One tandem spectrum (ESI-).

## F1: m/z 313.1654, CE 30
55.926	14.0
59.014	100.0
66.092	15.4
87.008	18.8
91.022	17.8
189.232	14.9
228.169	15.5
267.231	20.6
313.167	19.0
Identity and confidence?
Best ion formula, uncertain: C16H25O6-. A better scan would help confirm this. Confidence 0.87. The spectrum may be mixed. tR 9.5 min.
Annotated peaks: 59.014 C2H3O2- | 87.008 C3H3O3- | 313.167 C16H25O6- (precursor)

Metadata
Sample origin: Caenorhabditis elegans
Acquired on: Thermo Orbitrap ID-X Tribrid
Study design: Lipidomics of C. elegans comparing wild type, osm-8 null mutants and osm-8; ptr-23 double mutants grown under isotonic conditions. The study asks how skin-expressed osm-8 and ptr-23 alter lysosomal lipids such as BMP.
Time: day 1 adult
Genotype: osm-8(dr170) mutant
Material: whole worms (day 1 adults)
Medium: NGM plates with OP50, 51 mM NaCl
Method: negative mode lipidomics, C18
Title: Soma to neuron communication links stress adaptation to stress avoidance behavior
